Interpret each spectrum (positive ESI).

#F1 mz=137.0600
1. 53.039=16% [C4H5+ (loss of C4H4O2)]
2. 81.071=40% [C6H9+ (loss of C2O2)]
3. 91.055=100% [C7H7+ (loss of CH2O2)]
4. 93.071=58% [C7H9+ (loss of CO2)]
5. 95.050=39% [C6H7O+ (loss of C2H2O)]
6. 95.061=15%
7. 95.086=40%
8. 105.034=78% [C7H5O+ (loss of CH4O)]
9. 105.045=12%
10. 137.060=31% [precursor]
ID: [M+H]+ of C8H8O2; best candidate, uncertain: Methyl benzoate, COC(=O)c1ccccc1. Likely class: Benzene and substituted derivatives. Observed at 16.7 min.
Structure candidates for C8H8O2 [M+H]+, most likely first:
  Methyl benzoate, COC(=O)c1ccccc1 (65%)
  other (35%)

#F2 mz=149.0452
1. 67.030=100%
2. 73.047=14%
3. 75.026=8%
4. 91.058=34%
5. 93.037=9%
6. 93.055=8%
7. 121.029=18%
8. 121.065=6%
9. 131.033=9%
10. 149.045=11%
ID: Low-mass fragments fit 93.055 C3H9O3+. No formula scored well. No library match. Observed at 16.8 min.

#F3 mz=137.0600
1. 53.039=13% [C4H5+ (loss of C4H4O2)]
2. 68.050=12%
3. 81.071=30% [C6H9+ (loss of C2O2)]
4. 91.055=100% [C7H7+ (loss of CH2O2)]
5. 93.070=49% [C7H9+ (loss of CO2)]
6. 95.050=32% [C6H7O+ (loss of C2H2O)]
7. 95.061=14%
8. 95.086=34%
9. 105.034=62% [C7H5O+ (loss of CH4O)]
10. 137.060=24% [precursor]
ID: [M+H]+ of C8H8O2; best candidate, uncertain: Methyl benzoate, COC(=O)c1ccccc1. Likely class: Benzene and substituted derivatives. Observed at 16.8 min.
Structure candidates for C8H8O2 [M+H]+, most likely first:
  Methyl benzoate, COC(=O)c1ccccc1 (65%)
  other (35%)

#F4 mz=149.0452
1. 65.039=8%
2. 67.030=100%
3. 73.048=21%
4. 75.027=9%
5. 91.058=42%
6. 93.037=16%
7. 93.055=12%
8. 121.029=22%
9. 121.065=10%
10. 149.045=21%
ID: Low-mass fragments fit 93.055 C3H9O3+. No formula scored well. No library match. Observed at 16.9 min.

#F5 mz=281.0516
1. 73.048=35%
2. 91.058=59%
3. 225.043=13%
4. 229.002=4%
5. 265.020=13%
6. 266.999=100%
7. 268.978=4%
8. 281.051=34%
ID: Reads as siloxane background ion. Observed at 16.8 min.

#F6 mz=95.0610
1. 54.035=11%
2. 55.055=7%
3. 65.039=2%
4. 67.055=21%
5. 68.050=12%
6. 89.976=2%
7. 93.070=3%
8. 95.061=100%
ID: Precursor loses HCN to 68.050. Low-mass fragments fit 65.039 C5H5+. No formula scored well. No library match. Observed at 16.7 min.

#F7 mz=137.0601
1. 53.039=14% [C4H5+ (loss of C4H4O2)]
2. 68.050=13%
3. 81.071=32% [C6H9+ (loss of C2O2)]
4. 91.055=100% [C7H7+ (loss of CH2O2)]
5. 93.071=48% [C7H9+ (loss of CO2)]
6. 95.050=32% [C6H7O+ (loss of C2H2O)]
7. 95.061=14%
8. 95.086=35%
9. 105.034=67% [C7H5O+ (loss of CH4O)]
10. 137.060=25% [precursor]
ID: [M+H]+ of C8H8O2; best candidate, uncertain: Methyl benzoate, COC(=O)c1ccccc1. Likely class: Benzene and substituted derivatives. Observed at 16.9 min.
Structure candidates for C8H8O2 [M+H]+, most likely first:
  Methyl benzoate, COC(=O)c1ccccc1 (65%)
  other (35%)

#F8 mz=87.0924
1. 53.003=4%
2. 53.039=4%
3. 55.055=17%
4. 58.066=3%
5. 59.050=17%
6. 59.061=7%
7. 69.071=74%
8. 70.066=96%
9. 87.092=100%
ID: Ion C4H11N2+, likely [M+H]+ of C4H10N2; structure open. Observed at 16.8 min.

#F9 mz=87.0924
1. 53.003=3%
2. 53.039=4%
3. 55.055=15%
4. 58.066=3%
5. 59.050=14%
6. 59.061=6% [C2H7N2+ (loss of C2H4)]
7. 69.034=3%
8. 69.071=62%
9. 70.066=96% [C4H8N+ (loss of NH3)]
10. 87.092=100% [precursor]
ID: Ion C4H11N2+, likely [M+H]+ of C4H10N2; structure open. Observed at 16.9 min.
Structure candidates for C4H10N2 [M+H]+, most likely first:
  3-methylcyclopropane-1,2-diamine, CC1C(N)C1N (6%)
  2-methylpropanimidamide, CC(C)C(=N)N (3%)
  1-Aminopyrrolidine, NN1CCCC1 (3%)
  other (88%)

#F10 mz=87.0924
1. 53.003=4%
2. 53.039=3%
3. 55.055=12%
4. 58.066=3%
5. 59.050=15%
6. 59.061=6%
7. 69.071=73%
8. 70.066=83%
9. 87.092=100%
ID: Ion C4H11N2+, likely [M+H]+ of C4H10N2; structure open. Observed at 16.7 min.

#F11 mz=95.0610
1. 53.039=2% [C4H5+ (loss of CH2N2)]
2. 54.035=13% [C3H4N+ (loss of C2H3N)]
3. 55.055=6% [C4H7+ (loss of CN2)]
4. 64.985=2%
5. 67.055=20%
6. 68.050=11% [C4H6N+ (loss of HCN)]
7. 93.071=3%
8. 95.061=100% [precursor]
ID: Composition C5H7N2+; not identified further. Observed at 16.8 min.

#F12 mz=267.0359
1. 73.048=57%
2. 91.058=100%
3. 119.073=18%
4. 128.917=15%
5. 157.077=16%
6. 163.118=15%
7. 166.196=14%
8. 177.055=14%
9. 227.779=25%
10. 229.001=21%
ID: Reads as metal adduct ion. This scan alone may not settle the call. Observed at 16.8 min.

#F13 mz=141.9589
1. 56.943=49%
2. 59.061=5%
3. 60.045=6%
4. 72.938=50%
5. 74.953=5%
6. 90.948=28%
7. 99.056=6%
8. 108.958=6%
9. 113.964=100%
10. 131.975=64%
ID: Reads as inorganic or metal-containing ion. Observed at 16.8 min.

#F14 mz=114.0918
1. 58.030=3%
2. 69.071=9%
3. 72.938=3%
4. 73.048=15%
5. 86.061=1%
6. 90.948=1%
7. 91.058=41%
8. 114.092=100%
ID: Composition C6H12NO+; not identified further. Observed at 16.7 min.

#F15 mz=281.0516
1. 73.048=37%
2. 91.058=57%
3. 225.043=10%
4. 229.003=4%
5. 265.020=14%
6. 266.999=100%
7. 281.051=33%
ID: Reads as siloxane background ion. Observed at 16.9 min.

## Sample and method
Acquired on: Q Exactive HF
Sample metadata: run type: blank
Dataset: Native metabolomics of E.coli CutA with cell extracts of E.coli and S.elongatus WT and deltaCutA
